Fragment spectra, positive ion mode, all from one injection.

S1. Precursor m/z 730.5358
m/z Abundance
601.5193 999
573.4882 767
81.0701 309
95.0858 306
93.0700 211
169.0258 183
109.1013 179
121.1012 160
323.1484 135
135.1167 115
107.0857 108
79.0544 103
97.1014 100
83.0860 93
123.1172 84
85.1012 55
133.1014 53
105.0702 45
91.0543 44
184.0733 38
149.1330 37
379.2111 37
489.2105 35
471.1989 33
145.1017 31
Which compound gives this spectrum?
C40H77NO8P+; most likely C40H73O8P as [M+NH4]+. No structure assigned. Confidence 0.93. tR 343 s.
Assigned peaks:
  601.5193 C39H69O4+
  573.4882 C37H65O4+
  169.0258 C4H10O5P+
  135.1167 C10H15+
  133.1014 C10H13+
  123.1172 C9H15+
  121.1012 C9H13+
  109.1013 C8H13+
  107.0857 C8H11+
  105.0702 C8H9+
  97.1014 C7H13+
  95.0858 C7H11+
  93.0700 C7H9+
  91.0543 C7H7+
  85.1012 C6H13+
  83.0860 C6H11+
  81.0701 C6H9+
  79.0544 C6H7+
Candidates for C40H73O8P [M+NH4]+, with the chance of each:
  CCC=CCC=CCC=CCCCCCCCCCC(=O)OC(COC(=O)CCCCCCCCCCCCCCC)COP(=O)(O)OC 0.10
  CCC=CCC=CCC=CCCCCCCCC(=O)OC(COC(=O)CCCCCCCCCCCCCCC)COP(=O)(O)OCCC (in silico) 0.05
  CCC=CCC=CCC=CCCCCCCCC(=O)OC(COC(=O)CCCCCCCCCCCCCCCCC)COP(=O)(O)OC 0.04
  none of these 0.81

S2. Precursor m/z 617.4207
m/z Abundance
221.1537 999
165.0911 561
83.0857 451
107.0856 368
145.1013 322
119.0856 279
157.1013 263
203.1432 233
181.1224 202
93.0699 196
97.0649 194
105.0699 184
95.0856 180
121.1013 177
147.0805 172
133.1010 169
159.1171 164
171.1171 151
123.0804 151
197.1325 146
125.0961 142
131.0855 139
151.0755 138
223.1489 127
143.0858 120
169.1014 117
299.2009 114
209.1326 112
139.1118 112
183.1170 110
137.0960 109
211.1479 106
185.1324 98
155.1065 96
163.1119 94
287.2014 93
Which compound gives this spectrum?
C40H57O5+; most likely C40H56O5 as [M+H]+. No structure assigned. Confidence 0.88. tR 338 s.
Assigned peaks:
  299.2009 C20H27O2+
  287.2014 C19H27O2+
  223.1489 C17H19+
  221.1537 C14H21O2+
  211.1479 C16H19+
  209.1326 C16H17+
  203.1432 C14H19O+
  197.1325 C15H17+
  185.1324 C14H17+
  183.1170 C14H15+
  181.1224 C11H17O2+
  171.1171 C13H15+
  169.1014 C13H13+
  165.0911 C10H13O2+
  163.1119 C11H15O+
  159.1171 C12H15+
  157.1013 C12H13+
  155.1065 C9H15O2+
  151.0755 C9H11O2+
  147.0805 C10H11O+
  145.1013 C11H13+
  143.0858 C11H11+
  139.1118 C9H15O+
  137.0960 C9H13O+
  133.1010 C10H13+
  131.0855 C10H11+
  125.0961 C8H13O+
  123.0804 C8H11O+
  121.1013 C9H13+
  119.0856 C9H11+
  107.0856 C8H11+
  105.0699 C8H9+
  97.0649 C6H9O+
  95.0856 C7H11+
  93.0699 C7H9+
  83.0857 C6H11+

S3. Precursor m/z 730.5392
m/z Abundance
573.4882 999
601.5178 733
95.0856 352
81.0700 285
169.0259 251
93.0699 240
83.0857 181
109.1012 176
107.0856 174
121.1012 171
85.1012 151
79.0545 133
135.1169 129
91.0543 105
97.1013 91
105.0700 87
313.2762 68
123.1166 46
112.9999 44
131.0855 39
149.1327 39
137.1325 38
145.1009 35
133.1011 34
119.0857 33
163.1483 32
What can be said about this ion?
Ion formula probably C40H77NO8P+. Confidence 0.55. tR 349 s.
Assigned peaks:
  601.5178 C39H69O4+
  573.4882 C37H65O4+
  169.0259 C4H10O5P+
  135.1169 C10H15+
  123.1166 C9H15+
  121.1012 C9H13+
  112.9999 CH6O4P+
  109.1012 C8H13+
  107.0856 C8H11+
  105.0700 C8H9+
  97.1013 C7H13+
  95.0856 C7H11+
  93.0699 C7H9+
  91.0543 C7H7+
  85.1012 C6H13+
  83.0857 C6H11+
  81.0700 C6H9+
  79.0545 C6H7+

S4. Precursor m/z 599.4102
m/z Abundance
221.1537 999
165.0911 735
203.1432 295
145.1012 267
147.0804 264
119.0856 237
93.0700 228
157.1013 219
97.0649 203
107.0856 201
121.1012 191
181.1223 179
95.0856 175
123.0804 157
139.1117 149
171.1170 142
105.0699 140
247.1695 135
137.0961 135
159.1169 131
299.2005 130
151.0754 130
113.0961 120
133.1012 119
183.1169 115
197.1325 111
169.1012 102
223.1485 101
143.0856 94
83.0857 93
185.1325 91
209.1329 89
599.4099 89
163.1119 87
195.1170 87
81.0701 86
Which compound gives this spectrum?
Ion formula probably C40H55O4+. Confidence 0.81. tR 337 s.
Assigned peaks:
  599.4099 C40H55O4+ precursor
  299.2005 C20H27O2+
  247.1695 C16H23O2+
  223.1485 C17H19+
  221.1537 C14H21O2+
  209.1329 C16H17+
  203.1432 C14H19O+
  197.1325 C15H17+
  195.1170 C15H15+
  185.1325 C14H17+
  183.1169 C14H15+
  181.1223 C11H17O2+
  171.1170 C13H15+
  169.1012 C13H13+
  165.0911 C10H13O2+
  163.1119 C11H15O+
  159.1169 C12H15+
  157.1013 C12H13+
  151.0754 C9H11O2+
  147.0804 C10H11O+
  145.1012 C11H13+
  143.0856 C11H11+
  139.1117 C9H15O+
  137.0961 C9H13O+
  133.1012 C10H13+
  123.0804 C8H11O+
  121.1012 C9H13+
  119.0856 C9H11+
  113.0961 C7H13O+
  107.0856 C8H11+
  105.0699 C8H9+
  97.0649 C6H9O+
  95.0856 C7H11+
  93.0700 C7H9+
  83.0857 C6H11+
  81.0701 C6H9+

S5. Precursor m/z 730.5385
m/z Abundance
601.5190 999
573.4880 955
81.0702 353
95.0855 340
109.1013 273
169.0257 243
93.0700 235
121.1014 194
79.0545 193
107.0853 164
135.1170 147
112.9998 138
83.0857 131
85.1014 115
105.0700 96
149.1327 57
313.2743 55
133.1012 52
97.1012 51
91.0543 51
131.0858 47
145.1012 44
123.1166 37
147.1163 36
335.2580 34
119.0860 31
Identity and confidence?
C40H77NO8P+; most likely C40H73O8P as [M+NH4]+. No structure assigned. Confidence 0.95. tR 343 s.
Assigned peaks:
  601.5190 C39H69O4+
  573.4880 C37H65O4+
  313.2743 C19H37O3+
  169.0257 C4H10O5P+
  149.1327 C11H17+
  145.1012 C11H13+
  135.1170 C10H15+
  133.1012 C10H13+
  131.0858 C10H11+
  121.1014 C9H13+
  112.9998 CH6O4P+
  109.1013 C8H13+
  107.0853 C8H11+
  105.0700 C8H9+
  97.1012 C7H13+
  95.0855 C7H11+
  93.0700 C7H9+
  91.0543 C7H7+
  85.1014 C6H13+
  83.0857 C6H11+
  81.0702 C6H9+
  79.0545 C6H7+
Candidates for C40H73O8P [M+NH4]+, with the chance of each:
  CCC=CCC=CCC=CCCCCCCCCCC(=O)OC(COC(=O)CCCCCCCCCCCCCCC)COP(=O)(O)OC 0.10
  CCC=CCC=CCC=CCCCCCCCC(=O)OC(COC(=O)CCCCCCCCCCCCCCC)COP(=O)(O)OCCC (in silico) 0.05
  CCC=CCC=CCC=CCCCCCCCC(=O)OC(COC(=O)CCCCCCCCCCCCCCCCC)COP(=O)(O)OC 0.04
  none of these 0.81

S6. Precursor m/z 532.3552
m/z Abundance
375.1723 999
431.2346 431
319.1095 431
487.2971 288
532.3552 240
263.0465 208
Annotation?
Precursor loses C2H7N to 487.2971. Tentative formulas, best first: C31H51NO4P+ 0.37. tR 334 s.

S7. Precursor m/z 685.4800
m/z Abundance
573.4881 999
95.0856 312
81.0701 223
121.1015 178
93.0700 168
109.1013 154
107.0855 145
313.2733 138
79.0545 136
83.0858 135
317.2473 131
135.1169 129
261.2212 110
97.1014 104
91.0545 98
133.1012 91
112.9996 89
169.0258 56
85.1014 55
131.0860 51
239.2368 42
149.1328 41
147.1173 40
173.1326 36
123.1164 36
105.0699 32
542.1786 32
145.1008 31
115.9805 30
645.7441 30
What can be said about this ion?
[M+H]+ of C38H69O8P; a weak lead is CCC=CCC=CCC=CCCCCCCCC(=O)OC(COC(=O)CCCCCCCCCCCCCCC)COP(=O)(O)OC or something close to it. Class: Glycerophospholipids. Confidence 0.56. tR 338 s.
Assigned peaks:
  573.4881 C37H65O4+
  317.2473 C21H33O2+
  313.2733 C19H37O3+
  261.2212 C18H29O+
  239.2368 C16H31O+
  169.0258 C4H10O5P+
  149.1328 C11H17+
  147.1173 C11H15+
  135.1169 C10H15+
  133.1012 C10H13+
  131.0860 C10H11+
  121.1015 C9H13+
  112.9996 CH6O4P+
  109.1013 C8H13+
  107.0855 C8H11+
  97.1014 C7H13+
  95.0856 C7H11+
  93.0700 C7H9+
  91.0545 C7H7+
  85.1014 C6H13+
  83.0858 C6H11+
  81.0701 C6H9+
  79.0545 C6H7+
Candidates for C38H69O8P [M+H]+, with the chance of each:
  CCC=CCC=CCC=CCCCCCCCC(=O)OC(COC(=O)CCCCCCCCCCCCCCC)COP(=O)(O)OC 0.56
  CCC=CCC=CCC=CCCCCCCCC(=O)OCC(COP(=O)(O)OC)OC(=O)CCCCCCCCCCCCCCC (in silico) 0.05
  none of these 0.39

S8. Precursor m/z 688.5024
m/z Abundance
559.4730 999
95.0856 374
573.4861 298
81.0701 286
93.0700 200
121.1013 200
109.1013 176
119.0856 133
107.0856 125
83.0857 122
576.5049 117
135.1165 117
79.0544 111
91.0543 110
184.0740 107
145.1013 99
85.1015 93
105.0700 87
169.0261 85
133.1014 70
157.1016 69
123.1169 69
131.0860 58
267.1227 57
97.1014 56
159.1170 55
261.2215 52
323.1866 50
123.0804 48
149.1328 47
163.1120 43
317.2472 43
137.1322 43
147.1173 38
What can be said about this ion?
Fragments with one fitting formula: 159.1170 C12H15+, 157.1016 C12H13+, 145.1013 C11H13+, 135.1165 C10H15+, 133.1014 C10H13+, 131.0860 C10H11+, 123.1169 C9H15+, 121.1013 C9H13+, 119.0856 C9H11+, 109.1013 C8H13+, 107.0856 C8H11+, 105.0700 C8H9+, 97.1014 C7H13+, 95.0856 C7H11+, 93.0700 C7H9+, 91.0543 C7H7+, 85.1015 C6H13+, 83.0857 C6H11+, 81.0701 C6H9+, 79.0544 C6H7+. tR 335 s.

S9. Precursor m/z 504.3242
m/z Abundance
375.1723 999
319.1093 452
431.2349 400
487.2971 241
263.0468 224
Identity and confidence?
Tentatively CC(C)(C)c1cc2c(c(C(C)(C)C)c1)OP(=O)(O)Oc1c(cc(C(C)(C)C)cc1C(C)(C)C)C2 (C29H43O4P, [M+NH4]+). Confidence 0.63. tR 340 s.
Assigned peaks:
  487.2971 C29H44O4P+
  431.2349 C25H36O4P+
  375.1723 C21H28O4P+
  319.1093 C17H20O4P+
  263.0468 C13H12O4P+
Candidates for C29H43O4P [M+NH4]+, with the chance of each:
  CC(C)(C)c1cc2c(c(C(C)(C)C)c1)OP(=O)(O)Oc1c(cc(C(C)(C)C)cc1C(C)(C)C)C2 0.63
  none of these 0.37

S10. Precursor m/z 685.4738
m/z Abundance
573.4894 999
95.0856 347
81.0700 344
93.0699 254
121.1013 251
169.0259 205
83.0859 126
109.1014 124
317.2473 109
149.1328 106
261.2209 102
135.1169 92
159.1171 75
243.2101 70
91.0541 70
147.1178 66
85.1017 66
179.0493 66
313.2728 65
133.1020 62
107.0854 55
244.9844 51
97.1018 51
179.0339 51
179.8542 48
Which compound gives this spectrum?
Fragments with one fitting formula: 159.1171 C12H15+, 149.1328 C11H17+, 135.1169 C10H15+, 133.1020 C10H13+, 121.1013 C9H13+, 109.1014 C8H13+, 107.0854 C8H11+, 97.1018 C7H13+, 95.0856 C7H11+, 93.0699 C7H9+, 91.0541 C7H7+, 85.1017 C6H13+, 83.0859 C6H11+, 81.0700 C6H9+. tR 349 s.

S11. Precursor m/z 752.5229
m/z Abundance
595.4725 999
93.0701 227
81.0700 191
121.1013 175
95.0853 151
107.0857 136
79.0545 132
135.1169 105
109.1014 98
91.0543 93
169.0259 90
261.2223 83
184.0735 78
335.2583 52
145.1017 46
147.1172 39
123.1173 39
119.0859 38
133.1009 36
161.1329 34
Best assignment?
[M+NH4]+ of C42H71O8P; a weak lead is CCC=CCC=CCC=CCC=CCCCCC(=O)OC(COC(=O)CCCCCCCC=CCC=CCCCCCC)COP(=O)(O)OCC or something close to it. Confidence 0.52. tR 341 s.
Assigned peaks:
  335.2583 C21H35O3+
  261.2223 C18H29O+
  184.0735 C5H15NO4P+
  169.0259 C4H10O5P+
  145.1017 C11H13+
  135.1169 C10H15+
  121.1013 C9H13+
  109.1014 C8H13+
  107.0857 C8H11+
  95.0853 C7H11+
  93.0701 C7H9+
  91.0543 C7H7+
  81.0700 C6H9+
  79.0545 C6H7+

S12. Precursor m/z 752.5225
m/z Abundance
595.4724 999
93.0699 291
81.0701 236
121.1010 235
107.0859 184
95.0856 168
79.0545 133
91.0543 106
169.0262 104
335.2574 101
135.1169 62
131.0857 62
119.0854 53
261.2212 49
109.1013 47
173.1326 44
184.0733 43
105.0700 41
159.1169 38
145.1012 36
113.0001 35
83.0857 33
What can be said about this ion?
[M+NH4]+ of C42H71O8P; a weak lead is CCC=CCC=CCC=CCC=CCCCCC(=O)OC(COC(=O)CCCCCCCC=CCC=CCCCCCC)COP(=O)(O)OCC or something close to it. Confidence 0.52. tR 347 s.
Assigned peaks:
  335.2574 C21H35O3+
  261.2212 C18H29O+
  184.0733 C5H15NO4P+
  173.1326 C13H17+
  169.0262 C4H10O5P+
  135.1169 C10H15+
  131.0857 C10H11+
  121.1010 C9H13+
  119.0854 C9H11+
  109.1013 C8H13+
  107.0859 C8H11+
  105.0700 C8H9+
  95.0856 C7H11+
  93.0699 C7H9+
  91.0543 C7H7+
  81.0701 C6H9+
  79.0545 C6H7+

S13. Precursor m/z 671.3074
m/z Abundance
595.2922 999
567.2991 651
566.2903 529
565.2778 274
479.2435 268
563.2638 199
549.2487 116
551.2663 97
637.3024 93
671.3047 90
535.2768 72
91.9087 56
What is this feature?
C37H43N4O8+; most likely C37H42N4O8 as [M+H]+. No structure assigned. A better scan would help confirm this. Confidence 0.85. tR 344 s.
Assigned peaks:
  671.3047 C37H43N4O8+ precursor
  595.2922 C35H39N4O5+
  567.2991 C34H39N4O4+
  566.2903 C36H40NO5+
  565.2778 C33H41O8+

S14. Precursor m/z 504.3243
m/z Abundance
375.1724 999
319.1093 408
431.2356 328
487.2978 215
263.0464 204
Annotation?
Tentatively CC(C)(C)c1cc2c(c(C(C)(C)C)c1)OP(=O)(O)Oc1c(cc(C(C)(C)C)cc1C(C)(C)C)C2 (C29H43O4P, [M+NH4]+). Confidence 0.63. tR 347 s.
Assigned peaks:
  487.2978 C29H44O4P+
  431.2356 C25H36O4P+
  375.1724 C21H28O4P+
  319.1093 C17H20O4P+
  263.0464 C13H12O4P+
Candidates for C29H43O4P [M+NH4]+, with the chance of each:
  CC(C)(C)c1cc2c(c(C(C)(C)C)c1)OP(=O)(O)Oc1c(cc(C(C)(C)C)cc1C(C)(C)C)C2 0.63
  none of these 0.37

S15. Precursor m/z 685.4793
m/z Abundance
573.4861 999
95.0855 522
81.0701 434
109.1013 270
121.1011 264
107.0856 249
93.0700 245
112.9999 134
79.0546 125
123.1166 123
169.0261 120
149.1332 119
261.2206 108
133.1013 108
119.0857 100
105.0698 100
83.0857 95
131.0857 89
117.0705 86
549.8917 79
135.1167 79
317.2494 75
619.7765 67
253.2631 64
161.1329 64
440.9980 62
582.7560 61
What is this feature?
[M+H]+ of C38H69O8P; a weak lead is CCC=CCC=CCC=CCCCCCCCC(=O)OC(COC(=O)CCCCCCCCCCCCCCC)COP(=O)(O)OC or something close to it. Confidence 0.55. tR 347 s.
Assigned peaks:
  573.4861 C37H65O4+
  261.2206 C18H29O+
  169.0261 C4H10O5P+
  161.1329 C12H17+
  149.1332 C11H17+
  135.1167 C10H15+
  133.1013 C10H13+
  131.0857 C10H11+
  123.1166 C9H15+
  121.1011 C9H13+
  119.0857 C9H11+
  117.0705 C9H9+
  112.9999 CH6O4P+
  109.1013 C8H13+
  107.0856 C8H11+
  105.0698 C8H9+
  95.0855 C7H11+
  93.0700 C7H9+
  83.0857 C6H11+
  81.0701 C6H9+
  79.0546 C6H7+
Candidates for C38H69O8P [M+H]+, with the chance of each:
  CCC=CCC=CCC=CCCCCCCCC(=O)OC(COC(=O)CCCCCCCCCCCCCCC)COP(=O)(O)OC 0.55
  CCC=CCC=CCC=CCCCCCCCC(=O)OCC(COP(=O)(O)OC)OC(=O)CCCCCCCCCCCCCCC (in silico) 0.05
  none of these 0.40

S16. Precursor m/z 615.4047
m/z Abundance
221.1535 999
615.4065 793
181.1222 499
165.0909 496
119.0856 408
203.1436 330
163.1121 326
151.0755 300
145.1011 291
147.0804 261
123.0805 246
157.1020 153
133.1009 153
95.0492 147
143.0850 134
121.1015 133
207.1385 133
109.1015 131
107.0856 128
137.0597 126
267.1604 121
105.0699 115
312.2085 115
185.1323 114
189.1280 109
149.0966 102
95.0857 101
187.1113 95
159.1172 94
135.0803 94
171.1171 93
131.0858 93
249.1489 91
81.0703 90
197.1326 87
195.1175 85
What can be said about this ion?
Tentative formulas, best first: C40H55O5+ 0.74; C33H60O8P+ 0.14. If right, neutral C40H54O5, [M+H]+. Under C40H55O5+: fragments: 267.1604 C15H23O4+, 249.1489 C15H21O3+, 221.1535 C14H21O2+, 207.1385 C13H19O2+, 203.1436 C14H19O+, 197.1326 C15H17+, 195.1175 C15H15+, 189.1280 C13H17O+, 187.1113 C13H15O+, 185.1323 C14H17+, 181.1222 C11H17O2+, 171.1171 C13H15+, 165.0909 C10H13O2+, 163.1121 C11H15O+, 159.1172 C12H15+, 157.1020 C12H13+, 151.0755 C9H11O2+, 149.0966 C10H13O+, 147.0804 C10H11O+, 145.1011 C11H13+, 143.0850 C11H11+, 137.0597 C8H9O2+, 135.0803 C9H11O+, 133.1009 C10H13+, 131.0858 C10H11+, 123.0805 C8H11O+, 121.1015 C9H13+, 119.0856 C9H11+, 109.1015 C8H13+, 107.0856 C8H11+, 105.0699 C8H9+, 95.0857 C7H11+, 95.0492 C6H7O+, 81.0703 C6H9+. tR 346 s.

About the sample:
Source: Cucumis melo (melon)
Mass spectrometer: Q Exactive
Study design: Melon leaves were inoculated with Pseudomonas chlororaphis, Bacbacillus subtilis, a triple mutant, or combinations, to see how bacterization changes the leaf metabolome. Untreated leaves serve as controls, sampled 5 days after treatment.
This injection: material: leaves; treatment: Bacillus subtilis triple mutant alone; time: 5 days
Study: bacterized leaves
Tags: Leaves changes after bacterization
